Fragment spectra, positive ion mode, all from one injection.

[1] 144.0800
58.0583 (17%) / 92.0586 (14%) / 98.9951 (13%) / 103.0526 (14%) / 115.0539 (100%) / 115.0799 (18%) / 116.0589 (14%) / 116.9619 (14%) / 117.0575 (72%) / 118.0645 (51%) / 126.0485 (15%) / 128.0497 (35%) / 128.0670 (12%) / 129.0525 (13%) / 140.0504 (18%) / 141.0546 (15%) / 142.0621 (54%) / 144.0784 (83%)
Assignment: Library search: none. No confident formula. Fragments with one fitting formula: 128.0497 C9H6N+, 118.0645 C8H8N+, 115.0539 C9H7+. RT = 1.3 min

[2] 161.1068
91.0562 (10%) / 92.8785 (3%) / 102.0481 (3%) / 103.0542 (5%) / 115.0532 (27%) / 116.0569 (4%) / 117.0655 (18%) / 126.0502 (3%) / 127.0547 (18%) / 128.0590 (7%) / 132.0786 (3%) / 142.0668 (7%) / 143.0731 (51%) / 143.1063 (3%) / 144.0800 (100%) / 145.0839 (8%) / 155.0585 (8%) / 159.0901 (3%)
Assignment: [M+H]+ of C10H12N2, probably Tryptamine, NCCc1c[nH]c2ccccc12. Confidence 0.81. RT = 1.3 min.
Peaks: 103.0542: C8H7+ (C2H6N2 lost) | 115.0532: C9H7+ (CH6N2 lost) | 143.0731: C10H9N+• | 144.0800: C10H10N+ (NH3 lost)
Candidates for C10H12N2 [M+H]+, with the chance of each: Tryptamine, NCCc1c[nH]c2ccccc12 (0.81) | none of these (0.19)

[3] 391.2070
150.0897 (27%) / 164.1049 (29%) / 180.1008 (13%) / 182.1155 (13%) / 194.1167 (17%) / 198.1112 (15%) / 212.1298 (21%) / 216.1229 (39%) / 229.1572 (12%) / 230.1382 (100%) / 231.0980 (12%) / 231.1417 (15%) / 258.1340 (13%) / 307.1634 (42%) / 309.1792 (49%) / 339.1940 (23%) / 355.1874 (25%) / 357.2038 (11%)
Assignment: Likely formula C17H30N2O8 ([M+H]+, ion C17H31N2O8+). Likely class: Carboxylic acids and derivatives. This scan alone may not settle the call. Confidence 0.90. RT = 1.3 min.
Peaks: 180.1008: C10H14NO2+ | 194.1167: C11H16NO2+ (C6H15NO6 lost) | 198.1112: C10H16NO3+ (C7H15NO5 lost) | 212.1298: C14H16N2+• | 216.1229: C10H18NO4+ (C7H13NO4 lost) | 229.1572: C16H21O+ (CH10N2O7 lost) | 230.1382: C11H20NO4+ (C6H11NO4 lost) | 231.0980: C9H15N2O5+ (C8H16O3 lost) | 258.1340: C12H20NO5+ (C5H11NO3 lost) | 307.1634: C16H23N2O4+ (CH8O4 lost) | 309.1792: C16H25N2O4+ (CH6O4 lost) | 355.1874: C17H27N2O6+ (2 H2O lost)
Candidates for C17H30N2O8 [M+H]+, with the chance of each: CC(C)CC(NCC(=O)C(O)C(O)C(O)CO)C(=O)N1CCCC1C(=O)O (in silico) (0.10) | CCC(C)C(NCC(=O)C(O)C(O)C(O)CO)C(=O)N1CCCC1C(=O)O (in silico) (0.03) | none of these (0.87)

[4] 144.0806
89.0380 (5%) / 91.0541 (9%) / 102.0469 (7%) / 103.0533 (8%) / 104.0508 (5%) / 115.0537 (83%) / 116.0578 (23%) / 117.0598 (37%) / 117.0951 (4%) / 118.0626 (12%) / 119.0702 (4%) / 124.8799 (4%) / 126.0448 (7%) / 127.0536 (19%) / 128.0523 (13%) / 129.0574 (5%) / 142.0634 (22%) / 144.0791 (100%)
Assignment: Ion formula C10H10N+; adduct and structure open. This scan alone may not settle the call. Confidence 0.90. RT = 1.4 min.
Peaks: 89.0380: C7H5+ (C3H5N lost) | 91.0541: C7H7+ (C3H3N lost) | 103.0533: C8H7+ (C2H3N lost) | 115.0537: C9H7+ (CH3N lost) | 127.0536: C10H7+ (NH3 lost) | 144.0791: C10H10N+ (precursor)

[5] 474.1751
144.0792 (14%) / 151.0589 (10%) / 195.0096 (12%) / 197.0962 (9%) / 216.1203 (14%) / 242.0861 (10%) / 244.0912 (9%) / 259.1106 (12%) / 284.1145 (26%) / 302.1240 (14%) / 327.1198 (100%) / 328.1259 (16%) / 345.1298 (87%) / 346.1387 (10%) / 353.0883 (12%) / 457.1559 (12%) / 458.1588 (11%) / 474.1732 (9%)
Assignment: Tentative composition C20H24N7O7+. This scan alone may not settle the call. Confidence 0.70. RT = 1.4 min.
Peaks: 151.0589: C5H11O5+ | 197.0962: C14H13O+ | 242.0861: C8H12N5O4+ | 244.0912: C9H14N3O5+ | 284.1145: C14H14N5O2+ (C6H10N2O5 lost) | 345.1298: C15H17N6O4+ (C5H7NO3 lost) | 353.0883: C17H13N4O5+ (C3H11N3O2 lost) | 474.1732: C20H24N7O7+ (precursor)
Candidates for C20H23N7O7 [M+H]+, with the chance of each: Folinic acid, Nc1nc(=O)c2c([nH]1)NCC(CNc1ccc(C(=O)NC(CCC(=O)O)C(=O)O)cc1)N2C=O (0.24) | 10-Formyltetrahydrofolate, Nc1nc2c(c(=O)[nH]1)NC(CN(C=O)c1ccc(C(=O)NC(CCC(=O)O)C(=O)O)cc1)CN2 (0.13) | CN1C(=O)c2nc(N)nc(=O)n2CC1CNc1ccc(C(=O)NC(CCC(=O)O)C(=O)O)cc1 (0.05) | none of these (0.58)

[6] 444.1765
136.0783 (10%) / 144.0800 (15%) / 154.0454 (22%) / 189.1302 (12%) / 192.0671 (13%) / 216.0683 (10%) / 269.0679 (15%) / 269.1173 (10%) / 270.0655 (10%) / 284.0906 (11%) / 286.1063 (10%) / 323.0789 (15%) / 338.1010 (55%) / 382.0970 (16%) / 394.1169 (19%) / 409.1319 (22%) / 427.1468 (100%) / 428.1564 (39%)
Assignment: Tentative composition C22H26N3O7+. Confidence 0.56. RT = 1.4 min.
Peaks: 144.0800: C10H10N+ | 192.0671: C13H8N2+• | 216.0683: C15H8N2+• | 269.0679: C15H11NO4+• | 269.1173: C17H17O3+ (C5H9N3O4 lost) | 270.0655: C19H10O2+• | 284.0906: C16H14NO4+ (C6H12N2O3 lost) | 286.1063: C16H16NO4+ (C6H10N2O3 lost) | 323.0789: C18H13NO5+• | 338.1010: C19H16NO5+ (C3H10N2O2 lost) | 394.1169: C21H18N2O6+• | 427.1468: C22H23N2O7+ (NH3 lost) | 428.1564: C22H24N2O7+•
Candidates for C22H25N3O7 [M+H]+, with the chance of each: CNc1ccc2c(c1O)C(O)=C1C(=O)C3(O)C(O)=C(C(N)=O)C(=O)C(N(C)C)C3CC1C2 (0.35) | CCC1c2cncc(O)c2C(O)=C2C(=O)C3(O)C(O)=C(C(N)=O)C(=O)C(N(C)C)C3CC21 (0.04) | none of these (0.61)

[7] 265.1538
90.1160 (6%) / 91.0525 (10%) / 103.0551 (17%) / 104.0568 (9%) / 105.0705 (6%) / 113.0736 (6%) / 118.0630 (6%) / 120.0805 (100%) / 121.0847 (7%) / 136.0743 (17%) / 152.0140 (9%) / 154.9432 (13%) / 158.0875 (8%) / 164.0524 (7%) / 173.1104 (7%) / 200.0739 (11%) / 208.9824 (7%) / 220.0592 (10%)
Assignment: Likely formula C14H20N2O3 ([M+H]+, ion C14H21N2O3+). Confidence 0.90. RT = 1.5 min.
Peaks: 103.0551: C8H7+ (C6H14N2O3 lost) | 105.0705: C8H9+ (C6H12N2O3 lost) | 120.0805: C8H10N+ (C6H11NO3 lost) | 136.0743: C8H10NO+ (C6H11NO2 lost)

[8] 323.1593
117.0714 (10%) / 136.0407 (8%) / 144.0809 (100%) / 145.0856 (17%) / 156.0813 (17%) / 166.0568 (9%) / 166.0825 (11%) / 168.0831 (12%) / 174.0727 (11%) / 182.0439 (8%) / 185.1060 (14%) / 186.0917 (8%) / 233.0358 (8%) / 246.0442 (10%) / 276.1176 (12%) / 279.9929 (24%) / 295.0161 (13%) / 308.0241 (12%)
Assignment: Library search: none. Candidate ion formulas, none certain: C16H23N2O5+ (score 0.14, explains 46%). Fragments with one fitting formula: 156.0813 C11H10N+, 144.0809 C10H10N+. RT = 1.7 min

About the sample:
Organisms in the study include: Homo sapiens, Rattus norvegicus
MS platform: maXis
Preparation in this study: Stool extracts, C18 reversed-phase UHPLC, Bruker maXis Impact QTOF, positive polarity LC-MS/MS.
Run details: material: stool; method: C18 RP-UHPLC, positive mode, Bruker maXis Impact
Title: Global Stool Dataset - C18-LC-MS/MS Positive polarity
